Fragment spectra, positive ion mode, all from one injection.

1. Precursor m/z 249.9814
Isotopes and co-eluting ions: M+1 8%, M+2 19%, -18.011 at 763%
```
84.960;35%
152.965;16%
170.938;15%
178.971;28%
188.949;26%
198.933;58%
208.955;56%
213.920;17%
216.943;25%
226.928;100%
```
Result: Likely inorganic or metal-containing ion. RT 1011 s. CE 55.

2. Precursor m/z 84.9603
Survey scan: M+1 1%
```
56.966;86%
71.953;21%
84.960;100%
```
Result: Likely inorganic or metal-containing ion. A better scan would help confirm this. RT 1012 s. CE 55.

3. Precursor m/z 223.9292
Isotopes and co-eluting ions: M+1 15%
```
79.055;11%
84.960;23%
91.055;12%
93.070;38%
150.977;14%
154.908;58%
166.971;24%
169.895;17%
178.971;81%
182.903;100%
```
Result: Likely inorganic or metal-containing ion. RT 1012 s. CE 55.

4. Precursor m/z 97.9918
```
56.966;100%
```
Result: Likely inorganic or metal-containing ion. A better scan would help confirm this. The spectrum may be mixed. RT 1012 s. CE 55.

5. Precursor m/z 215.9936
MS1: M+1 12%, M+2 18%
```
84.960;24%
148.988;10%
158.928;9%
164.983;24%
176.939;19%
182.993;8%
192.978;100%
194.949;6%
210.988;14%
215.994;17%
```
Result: Likely inorganic or metal-containing ion. RT 1012 s. CE 55.

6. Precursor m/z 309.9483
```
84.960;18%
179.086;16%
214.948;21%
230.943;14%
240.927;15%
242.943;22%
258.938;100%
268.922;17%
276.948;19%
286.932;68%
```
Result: Likely inorganic or metal-containing ion. RT 1012 s. CE 55.

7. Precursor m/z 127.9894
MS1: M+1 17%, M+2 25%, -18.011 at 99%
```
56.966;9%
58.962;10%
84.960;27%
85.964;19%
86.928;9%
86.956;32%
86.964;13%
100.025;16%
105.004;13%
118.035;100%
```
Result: Probably not a sample metabolite as such: magnesium adduct ion, MgC2H4N2OS+. RT 1013 s. CE 55.

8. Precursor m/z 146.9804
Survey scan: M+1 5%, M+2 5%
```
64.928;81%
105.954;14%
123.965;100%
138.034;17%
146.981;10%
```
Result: Likely inorganic or metal-containing ion. RT 1014 s. CE 55.

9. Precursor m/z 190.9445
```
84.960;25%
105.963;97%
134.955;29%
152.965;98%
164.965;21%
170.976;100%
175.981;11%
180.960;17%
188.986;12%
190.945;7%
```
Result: Likely inorganic or metal-containing ion. The spectrum may be mixed. RT 1015 s. CE 55.

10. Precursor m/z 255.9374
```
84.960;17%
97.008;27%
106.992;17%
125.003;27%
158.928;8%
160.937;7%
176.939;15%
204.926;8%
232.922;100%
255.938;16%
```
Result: Likely inorganic or metal-containing ion. RT 1016 s. CE 55.

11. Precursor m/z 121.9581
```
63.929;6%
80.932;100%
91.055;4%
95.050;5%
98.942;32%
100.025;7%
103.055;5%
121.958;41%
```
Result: No annotation. The spectrum may be mixed. RT 1016 s. CE 55.

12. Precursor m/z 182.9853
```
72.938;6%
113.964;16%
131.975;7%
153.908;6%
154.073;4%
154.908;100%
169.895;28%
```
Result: Likely inorganic or metal-containing ion. The spectrum may be mixed. RT 1017 s. CE 55.

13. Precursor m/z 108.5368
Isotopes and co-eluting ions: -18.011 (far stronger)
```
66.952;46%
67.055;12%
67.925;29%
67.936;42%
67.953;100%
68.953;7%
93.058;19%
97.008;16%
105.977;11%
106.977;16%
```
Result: Likely inorganic or metal-containing ion. RT 1017 s. CE 55.

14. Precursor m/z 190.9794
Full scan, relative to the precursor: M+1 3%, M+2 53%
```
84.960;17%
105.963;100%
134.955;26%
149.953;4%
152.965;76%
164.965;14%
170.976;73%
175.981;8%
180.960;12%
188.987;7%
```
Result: Likely inorganic or metal-containing ion. RT 1017 s. CE 55.

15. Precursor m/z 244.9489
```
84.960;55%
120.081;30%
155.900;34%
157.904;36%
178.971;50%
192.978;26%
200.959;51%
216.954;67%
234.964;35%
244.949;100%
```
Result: Likely inorganic or metal-containing ion. The spectrum may be mixed. RT 1017 s. CE 55.

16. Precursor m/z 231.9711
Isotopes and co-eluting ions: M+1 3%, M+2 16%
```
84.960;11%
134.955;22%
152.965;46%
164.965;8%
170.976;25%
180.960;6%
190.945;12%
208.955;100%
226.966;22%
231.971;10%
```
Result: Likely inorganic or metal-containing ion. RT 1018 s. CE 55.

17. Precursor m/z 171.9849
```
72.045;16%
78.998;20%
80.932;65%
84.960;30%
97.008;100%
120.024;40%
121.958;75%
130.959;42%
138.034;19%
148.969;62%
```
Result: Likely inorganic or metal-containing ion. A better scan would help confirm this. The spectrum may be mixed. RT 1018 s. CE 55.

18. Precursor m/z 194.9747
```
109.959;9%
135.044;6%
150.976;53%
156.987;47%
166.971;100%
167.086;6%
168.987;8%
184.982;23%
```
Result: Likely inorganic or metal-containing ion. The spectrum may be mixed. RT 1019 s. CE 55.

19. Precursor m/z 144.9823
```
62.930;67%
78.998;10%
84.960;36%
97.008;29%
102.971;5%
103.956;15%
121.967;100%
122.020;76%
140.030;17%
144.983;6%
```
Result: Likely inorganic or metal-containing ion. The spectrum may be mixed. RT 1019 s. CE 55.

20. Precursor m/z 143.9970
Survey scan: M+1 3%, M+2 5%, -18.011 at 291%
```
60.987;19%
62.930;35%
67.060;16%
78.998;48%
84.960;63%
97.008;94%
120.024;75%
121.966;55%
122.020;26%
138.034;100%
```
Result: Likely inorganic or metal-containing ion. A better scan would help confirm this. RT 1019 s. CE 55.

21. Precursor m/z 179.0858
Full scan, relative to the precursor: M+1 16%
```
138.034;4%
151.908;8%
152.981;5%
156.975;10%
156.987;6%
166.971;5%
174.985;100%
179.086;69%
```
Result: Best ion formula, uncertain: C14H11+. May be an in-source fragment. RT 1019 s. CE 55.

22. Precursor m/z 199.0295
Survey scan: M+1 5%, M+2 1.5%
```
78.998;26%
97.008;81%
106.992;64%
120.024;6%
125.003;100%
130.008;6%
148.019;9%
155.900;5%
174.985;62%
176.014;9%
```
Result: Probably not a sample metabolite as such: calcium adduct ion, CaC8H7N4+. A better scan would help confirm this. RT 1020 s. CE 55.

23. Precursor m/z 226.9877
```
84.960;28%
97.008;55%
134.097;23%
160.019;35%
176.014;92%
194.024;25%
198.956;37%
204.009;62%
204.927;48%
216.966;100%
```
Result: Not annotated. RT 1021 s. CE 55.

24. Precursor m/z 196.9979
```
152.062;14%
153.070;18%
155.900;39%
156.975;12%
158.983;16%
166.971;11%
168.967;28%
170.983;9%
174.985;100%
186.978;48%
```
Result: Likely inorganic or metal-containing ion. RT 1021 s. CE 55.

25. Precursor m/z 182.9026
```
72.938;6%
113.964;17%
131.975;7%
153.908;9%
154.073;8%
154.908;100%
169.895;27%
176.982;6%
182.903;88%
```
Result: Likely inorganic or metal-containing ion. RT 1022 s. CE 55.

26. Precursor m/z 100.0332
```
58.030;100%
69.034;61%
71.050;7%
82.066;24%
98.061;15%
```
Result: Unknown. The spectrum may be mixed. RT 1023 s. CE 55.

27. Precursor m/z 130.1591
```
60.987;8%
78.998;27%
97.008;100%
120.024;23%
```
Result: Best ion formula, uncertain: C8H20N+. Some main peaks are unassigned, so the spectrum may be mixed. The spectrum may be mixed. RT 1023 s. CE 55.

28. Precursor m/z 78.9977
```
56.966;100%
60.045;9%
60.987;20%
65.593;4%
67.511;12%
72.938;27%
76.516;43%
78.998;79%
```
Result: Likely inorganic or metal-containing ion. RT 1023 s. CE 55.

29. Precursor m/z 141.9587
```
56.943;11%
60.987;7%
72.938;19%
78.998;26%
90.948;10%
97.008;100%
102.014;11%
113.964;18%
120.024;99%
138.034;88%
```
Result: Probably not a sample metabolite as such: iron adduct ion, FeC3H4NO2+. RT 1023 s. CE 55.

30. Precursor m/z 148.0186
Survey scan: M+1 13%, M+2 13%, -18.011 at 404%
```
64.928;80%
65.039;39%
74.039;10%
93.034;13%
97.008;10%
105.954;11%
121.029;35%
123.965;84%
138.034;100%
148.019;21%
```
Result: Likely inorganic or metal-containing ion. A better scan would help confirm this. RT 1024 s. CE 55.

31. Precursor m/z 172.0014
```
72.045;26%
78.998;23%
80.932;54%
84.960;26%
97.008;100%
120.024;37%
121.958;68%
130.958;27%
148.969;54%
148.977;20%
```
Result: Unknown. The spectrum may be mixed. RT 1024 s. CE 55.

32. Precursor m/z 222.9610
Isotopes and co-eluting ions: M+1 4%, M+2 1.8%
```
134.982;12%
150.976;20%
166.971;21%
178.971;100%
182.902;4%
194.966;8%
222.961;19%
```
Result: Likely inorganic or metal-containing ion. RT 1024 s. CE 55.

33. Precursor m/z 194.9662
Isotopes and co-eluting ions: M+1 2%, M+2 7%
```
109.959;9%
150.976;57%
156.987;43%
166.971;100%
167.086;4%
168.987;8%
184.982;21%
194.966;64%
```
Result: Losses from the precursor: CO to 166.971, CO2 to 150.976. RT 1024 s. CE 55.

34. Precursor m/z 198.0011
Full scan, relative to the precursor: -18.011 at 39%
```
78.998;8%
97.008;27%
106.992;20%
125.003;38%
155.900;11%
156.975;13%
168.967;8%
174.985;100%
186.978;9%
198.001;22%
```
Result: Probably not a sample metabolite as such: calcium adduct ion, CaC5H8N3OS+. RT 1024 s. CE 55.

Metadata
Source: Bacteroides fragilis
Acquired on: Thermo Q-Exactive HF
Strain: ATCC 25285
Time: 24 h
Treatment: 13C-labelled inulin tracer
Method: Fmoc-derivatization-LC-HRMS
Material: microbial cells
Data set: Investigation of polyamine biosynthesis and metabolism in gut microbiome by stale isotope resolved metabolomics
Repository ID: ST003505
